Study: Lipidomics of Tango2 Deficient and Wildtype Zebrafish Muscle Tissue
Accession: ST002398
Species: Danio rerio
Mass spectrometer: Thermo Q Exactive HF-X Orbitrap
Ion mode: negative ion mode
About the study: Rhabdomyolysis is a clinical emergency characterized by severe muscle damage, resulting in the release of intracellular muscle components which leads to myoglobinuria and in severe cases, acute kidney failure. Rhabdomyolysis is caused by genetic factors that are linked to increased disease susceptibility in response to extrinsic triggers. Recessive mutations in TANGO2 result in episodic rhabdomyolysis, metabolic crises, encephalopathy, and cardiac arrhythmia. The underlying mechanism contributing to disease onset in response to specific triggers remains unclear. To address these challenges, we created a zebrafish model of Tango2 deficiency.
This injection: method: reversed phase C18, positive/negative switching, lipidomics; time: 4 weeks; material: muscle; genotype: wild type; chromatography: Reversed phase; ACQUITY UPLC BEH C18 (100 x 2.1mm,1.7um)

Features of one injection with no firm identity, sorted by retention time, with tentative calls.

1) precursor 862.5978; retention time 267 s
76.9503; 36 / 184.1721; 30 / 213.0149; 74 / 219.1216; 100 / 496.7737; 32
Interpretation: Ion formula probably C49H85NO9P-. The spectrum may be mixed.

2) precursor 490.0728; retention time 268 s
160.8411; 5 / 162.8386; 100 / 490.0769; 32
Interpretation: Likely inorganic or metal-containing ion. Estimated probability 0.80.

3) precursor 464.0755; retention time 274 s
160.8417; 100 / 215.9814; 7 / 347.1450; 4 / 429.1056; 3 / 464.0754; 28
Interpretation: Likely inorganic or metal-containing ion. Estimated probability 0.80.

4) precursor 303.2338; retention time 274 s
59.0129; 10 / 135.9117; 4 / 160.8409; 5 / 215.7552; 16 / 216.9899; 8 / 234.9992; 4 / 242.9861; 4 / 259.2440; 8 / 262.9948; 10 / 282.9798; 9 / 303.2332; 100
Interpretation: Ion formula probably C20H31O2-.

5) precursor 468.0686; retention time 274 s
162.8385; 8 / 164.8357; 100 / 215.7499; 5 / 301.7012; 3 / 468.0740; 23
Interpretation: Likely inorganic or metal-containing ion. Estimated probability 0.80.

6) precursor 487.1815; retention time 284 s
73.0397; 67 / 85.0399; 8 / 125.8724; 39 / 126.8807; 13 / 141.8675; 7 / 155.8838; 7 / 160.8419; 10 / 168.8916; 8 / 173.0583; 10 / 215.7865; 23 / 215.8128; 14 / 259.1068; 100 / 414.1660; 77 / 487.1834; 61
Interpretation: Formula: undetermined. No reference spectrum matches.

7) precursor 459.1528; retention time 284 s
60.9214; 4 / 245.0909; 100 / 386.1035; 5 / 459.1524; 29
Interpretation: Ranked ion formulas (unconfirmed): C21H23N4O8- 0.41. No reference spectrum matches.

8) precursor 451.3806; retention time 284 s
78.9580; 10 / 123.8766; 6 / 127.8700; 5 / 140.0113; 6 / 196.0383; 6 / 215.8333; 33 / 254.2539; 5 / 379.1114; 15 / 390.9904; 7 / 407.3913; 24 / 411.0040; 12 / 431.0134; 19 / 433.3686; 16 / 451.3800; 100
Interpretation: Ion formula probably C28H51O4-. A better scan would help confirm this.

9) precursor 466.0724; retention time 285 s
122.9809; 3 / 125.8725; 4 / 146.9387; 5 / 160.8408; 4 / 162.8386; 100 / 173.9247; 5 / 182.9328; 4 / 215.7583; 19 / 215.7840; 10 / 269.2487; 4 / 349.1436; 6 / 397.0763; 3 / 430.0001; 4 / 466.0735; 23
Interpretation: Likely inorganic or metal-containing ion. Estimated probability 0.80.

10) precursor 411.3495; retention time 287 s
106.9936; 3 / 129.8668; 6 / 130.8742; 8 / 216.1530; 28 [C15H20O-•] / 233.1340; 3 / 301.7014; 5 / 330.9812; 3 / 334.6749; 3 / 349.3491; 16 [C24H45O-] / 370.9914; 4 / 390.9968; 16 / 392.0032; 3 / 393.3379; 46 [C25H45O3-] / 411.3489; 100 [precursor]
Interpretation: Likely formula C25H48O4 ([M-H]-, ion C25H47O4-). Estimated probability 0.90.

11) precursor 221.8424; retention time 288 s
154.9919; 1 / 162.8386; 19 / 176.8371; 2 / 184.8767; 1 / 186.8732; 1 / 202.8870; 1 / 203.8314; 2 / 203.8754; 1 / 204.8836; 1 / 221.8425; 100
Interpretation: Likely inorganic or metal-containing ion. Estimated probability 0.80.

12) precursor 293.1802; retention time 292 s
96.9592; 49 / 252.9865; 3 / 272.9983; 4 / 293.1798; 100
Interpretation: Likely formula C14H30O4S ([M-H]-, ion C14H29O4S-).

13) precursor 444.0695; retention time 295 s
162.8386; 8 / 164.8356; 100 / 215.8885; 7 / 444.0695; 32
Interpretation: Likely inorganic or metal-containing ion. Estimated probability 0.80.

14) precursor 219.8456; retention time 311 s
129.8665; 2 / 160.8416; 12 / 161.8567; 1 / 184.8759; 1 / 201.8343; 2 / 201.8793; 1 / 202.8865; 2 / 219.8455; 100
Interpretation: Likely inorganic or metal-containing ion. Estimated probability 0.80.

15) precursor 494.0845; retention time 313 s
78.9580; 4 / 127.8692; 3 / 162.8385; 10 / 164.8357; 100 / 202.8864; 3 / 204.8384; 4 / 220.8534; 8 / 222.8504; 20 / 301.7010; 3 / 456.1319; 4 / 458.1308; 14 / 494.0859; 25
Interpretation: Likely inorganic or metal-containing ion. Estimated probability 0.80.

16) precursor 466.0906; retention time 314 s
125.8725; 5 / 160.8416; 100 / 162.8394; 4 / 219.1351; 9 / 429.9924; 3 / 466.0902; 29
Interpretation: Likely inorganic or metal-containing ion. Estimated probability 0.80.

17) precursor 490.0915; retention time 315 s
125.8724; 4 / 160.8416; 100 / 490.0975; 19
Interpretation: Likely inorganic or metal-containing ion. Estimated probability 0.80.

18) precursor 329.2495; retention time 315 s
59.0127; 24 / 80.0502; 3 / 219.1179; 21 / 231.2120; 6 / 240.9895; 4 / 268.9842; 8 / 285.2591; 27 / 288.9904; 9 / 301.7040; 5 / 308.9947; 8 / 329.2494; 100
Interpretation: A weak lead: FA 22:5, C22H34O2, [M-H]-.

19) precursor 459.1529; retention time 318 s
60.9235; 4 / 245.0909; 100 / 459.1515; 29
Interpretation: Ranked ion formulas (unconfirmed): C21H23N4O8- 0.30. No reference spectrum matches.

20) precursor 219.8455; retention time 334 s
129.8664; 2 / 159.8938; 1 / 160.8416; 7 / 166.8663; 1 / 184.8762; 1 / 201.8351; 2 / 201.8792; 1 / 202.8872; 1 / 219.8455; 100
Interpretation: Likely inorganic or metal-containing ion. Estimated probability 0.80.

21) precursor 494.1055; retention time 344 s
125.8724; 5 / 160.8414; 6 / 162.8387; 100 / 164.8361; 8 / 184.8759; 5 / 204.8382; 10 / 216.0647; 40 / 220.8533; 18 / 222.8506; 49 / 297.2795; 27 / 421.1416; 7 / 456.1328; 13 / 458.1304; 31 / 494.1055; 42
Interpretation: Likely inorganic or metal-containing ion. Estimated probability 0.80.

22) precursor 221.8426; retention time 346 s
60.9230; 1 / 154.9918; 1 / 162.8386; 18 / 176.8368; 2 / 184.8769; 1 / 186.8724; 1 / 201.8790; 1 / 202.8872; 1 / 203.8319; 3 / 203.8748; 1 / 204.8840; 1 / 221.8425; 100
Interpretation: Likely inorganic or metal-containing ion. Estimated probability 0.80.

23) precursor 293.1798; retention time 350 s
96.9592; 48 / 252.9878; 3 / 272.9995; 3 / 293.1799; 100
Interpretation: Likely formula C14H30O4S ([M-H]-, ion C14H29O4S-).

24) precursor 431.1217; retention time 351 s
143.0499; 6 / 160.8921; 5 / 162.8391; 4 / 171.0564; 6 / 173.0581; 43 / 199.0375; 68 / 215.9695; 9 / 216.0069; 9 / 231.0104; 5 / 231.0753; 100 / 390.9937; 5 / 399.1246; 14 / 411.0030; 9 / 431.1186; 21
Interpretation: Ranked ion formulas (unconfirmed): C19H19N4O8- 0.27. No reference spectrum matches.

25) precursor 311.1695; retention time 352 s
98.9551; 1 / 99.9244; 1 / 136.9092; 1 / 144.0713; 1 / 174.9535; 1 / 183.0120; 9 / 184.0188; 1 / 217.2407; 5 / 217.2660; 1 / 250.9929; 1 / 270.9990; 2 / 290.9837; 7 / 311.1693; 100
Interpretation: Likely formula C17H28O3S ([M-H]-, ion C17H27O3S-).

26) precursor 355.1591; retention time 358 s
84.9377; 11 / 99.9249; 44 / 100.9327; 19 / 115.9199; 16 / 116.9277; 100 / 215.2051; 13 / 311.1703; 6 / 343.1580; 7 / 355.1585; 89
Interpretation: Reads as iron adduct ion (FeC17H31O4-). Estimated probability 0.54.

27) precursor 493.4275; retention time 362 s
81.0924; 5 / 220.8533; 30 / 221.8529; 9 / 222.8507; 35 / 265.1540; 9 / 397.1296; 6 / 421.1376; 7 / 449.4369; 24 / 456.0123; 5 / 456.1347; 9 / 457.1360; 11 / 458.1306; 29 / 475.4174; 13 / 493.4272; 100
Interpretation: Ion formula C31H57O4-; adduct and structure open. The spectrum may be mixed.

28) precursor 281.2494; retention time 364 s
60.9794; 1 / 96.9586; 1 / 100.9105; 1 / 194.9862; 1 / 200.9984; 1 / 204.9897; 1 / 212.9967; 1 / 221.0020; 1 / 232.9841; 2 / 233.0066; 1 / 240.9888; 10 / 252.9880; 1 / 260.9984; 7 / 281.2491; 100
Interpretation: Ion formula probably C18H33O2-.

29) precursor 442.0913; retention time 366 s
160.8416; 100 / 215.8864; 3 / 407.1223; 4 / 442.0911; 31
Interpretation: Likely inorganic or metal-containing ion. A better scan would help confirm this. Estimated probability 0.78.
